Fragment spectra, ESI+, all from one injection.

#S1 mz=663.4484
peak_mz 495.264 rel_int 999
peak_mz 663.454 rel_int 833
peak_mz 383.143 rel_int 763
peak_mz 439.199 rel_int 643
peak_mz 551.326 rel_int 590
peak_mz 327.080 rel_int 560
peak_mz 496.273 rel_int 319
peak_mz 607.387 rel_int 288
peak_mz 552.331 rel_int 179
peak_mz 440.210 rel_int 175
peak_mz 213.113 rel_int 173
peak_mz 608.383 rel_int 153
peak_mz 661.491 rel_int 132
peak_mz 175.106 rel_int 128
Neutral losses: C4H8 to 607.387. [M+H]+ of C42H63O4P, probably Tris(2,4-di-tert-butylphenyl)phosphate, CC(C)(C)c1ccc(OP(=O)(Oc2ccc(C(C)(C)C)cc2C(C)(C)C)Oc2ccc(C(C)(C)C)cc2C(C)(C)C)c(C(C)(C)C)c1. This scan alone may not settle the call. (p = 0.75). Eluted at 9.2 min.
Chance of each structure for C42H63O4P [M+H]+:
  Tris(2,4-di-tert-butylphenyl)phosphate, CC(C)(C)c1ccc(OP(=O)(Oc2ccc(C(C)(C)C)cc2C(C)(C)C)Oc2ccc(C(C)(C)C)cc2C(C)(C)C)c(C(C)(C)C)c1 (75%)
  tris(2,5-ditert-butylphenyl) phosphate, CC(C)(C)c1ccc(C(C)(C)C)c(OP(=O)(Oc2cc(C(C)(C)C)ccc2C(C)(C)C)Oc2cc(C(C)(C)C)ccc2C(C)(C)C)c1 (3%)
  something else (22%)

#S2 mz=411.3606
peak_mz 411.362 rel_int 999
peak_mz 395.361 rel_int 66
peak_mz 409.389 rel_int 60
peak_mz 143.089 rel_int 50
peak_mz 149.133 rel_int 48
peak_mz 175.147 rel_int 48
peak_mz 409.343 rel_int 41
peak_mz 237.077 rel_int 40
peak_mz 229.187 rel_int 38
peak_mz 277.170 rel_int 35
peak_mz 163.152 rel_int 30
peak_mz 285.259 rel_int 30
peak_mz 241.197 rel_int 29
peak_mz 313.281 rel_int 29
Ion formula probably C29H47O+. This scan alone may not settle the call. Eluted at 9.2 min.

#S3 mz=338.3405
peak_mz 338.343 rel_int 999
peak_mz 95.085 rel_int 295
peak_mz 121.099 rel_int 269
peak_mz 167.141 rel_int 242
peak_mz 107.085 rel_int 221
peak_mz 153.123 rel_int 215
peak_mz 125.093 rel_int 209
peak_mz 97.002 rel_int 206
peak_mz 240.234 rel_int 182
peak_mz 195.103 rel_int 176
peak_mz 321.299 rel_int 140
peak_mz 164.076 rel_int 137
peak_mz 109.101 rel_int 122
Main product ions: 109.101 C8H13+, 107.085 C8H11+, 95.085 C7H11+. Ion formula probably C22H44NO+. Eluted at 9.3 min.

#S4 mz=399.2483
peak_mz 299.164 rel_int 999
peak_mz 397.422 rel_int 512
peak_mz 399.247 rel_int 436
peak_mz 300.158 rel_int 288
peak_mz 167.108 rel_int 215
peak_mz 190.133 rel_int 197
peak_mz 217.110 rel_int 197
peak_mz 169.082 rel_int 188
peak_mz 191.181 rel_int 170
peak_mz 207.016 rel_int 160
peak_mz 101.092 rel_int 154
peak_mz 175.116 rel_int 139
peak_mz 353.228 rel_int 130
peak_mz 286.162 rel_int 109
Ion formula C18H40O7P+; adduct and structure open. This scan alone may not settle the call. Eluted at 9.4 min.

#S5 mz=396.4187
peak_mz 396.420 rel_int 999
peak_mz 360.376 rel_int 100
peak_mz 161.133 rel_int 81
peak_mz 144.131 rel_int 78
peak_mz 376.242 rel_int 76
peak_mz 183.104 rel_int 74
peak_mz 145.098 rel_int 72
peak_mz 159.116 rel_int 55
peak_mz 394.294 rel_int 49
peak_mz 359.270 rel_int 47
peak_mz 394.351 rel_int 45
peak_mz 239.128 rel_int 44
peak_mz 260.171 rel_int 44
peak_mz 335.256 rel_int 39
Ion formula probably C26H54NO+. This scan alone may not settle the call. Eluted at 9.4 min.

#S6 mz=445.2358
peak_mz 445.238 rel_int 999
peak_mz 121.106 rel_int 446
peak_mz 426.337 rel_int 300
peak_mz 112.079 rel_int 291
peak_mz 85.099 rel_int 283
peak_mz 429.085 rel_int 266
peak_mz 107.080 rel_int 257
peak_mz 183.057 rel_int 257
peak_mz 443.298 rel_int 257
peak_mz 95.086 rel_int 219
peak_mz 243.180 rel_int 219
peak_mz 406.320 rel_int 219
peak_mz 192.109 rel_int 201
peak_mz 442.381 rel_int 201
Fragments with one fitting formula: 107.080 C3H11N2O2+, 95.086 C7H11+. Formula: undetermined. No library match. Eluted at 9.6 min.

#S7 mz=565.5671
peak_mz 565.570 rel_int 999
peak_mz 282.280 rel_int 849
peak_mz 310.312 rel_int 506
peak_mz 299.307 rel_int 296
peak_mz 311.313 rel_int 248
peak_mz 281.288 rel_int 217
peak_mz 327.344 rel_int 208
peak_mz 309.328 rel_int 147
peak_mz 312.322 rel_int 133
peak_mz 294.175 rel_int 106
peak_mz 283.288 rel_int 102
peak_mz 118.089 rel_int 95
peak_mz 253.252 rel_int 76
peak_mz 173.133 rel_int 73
Assigned ions: 310.312 C20H40NO+, 309.328 C20H41N2+, 299.307 C18H39N2O+, 282.280 C18H36NO+, 253.252 C17H33O+, 173.133 C13H17+. Ion formula probably C36H73N2O2+. (p = 0.58). Eluted at 9.6 min.
Chance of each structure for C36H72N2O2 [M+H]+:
  N-[2-(hexadecanoylamino)ethyl]octadecanamide, CCCCCCCCCCCCCCCCCC(=O)NCCNC(=O)CCCCCCCCCCCCCCC (29%)
  N-[4-(hexadecanoylamino)butyl]hexadecanamide, CCCCCCCCCCCCCCCC(=O)NCCCCNC(=O)CCCCCCCCCCCCCCC (7%)
  something else (64%)

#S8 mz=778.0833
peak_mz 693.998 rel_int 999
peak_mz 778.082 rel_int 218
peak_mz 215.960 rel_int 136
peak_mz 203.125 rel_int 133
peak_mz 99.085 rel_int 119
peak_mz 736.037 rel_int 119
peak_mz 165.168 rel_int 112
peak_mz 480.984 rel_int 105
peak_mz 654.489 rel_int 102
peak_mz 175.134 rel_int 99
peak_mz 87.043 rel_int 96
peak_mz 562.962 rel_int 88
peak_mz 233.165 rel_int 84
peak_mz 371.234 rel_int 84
Neutral losses: C3H6 to 736.037. Fragments with one fitting formula: 87.043 C4H7O2+. Formula: undetermined. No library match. Eluted at 9.6 min.

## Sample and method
Instrument: maXis
Run type: blank
Project: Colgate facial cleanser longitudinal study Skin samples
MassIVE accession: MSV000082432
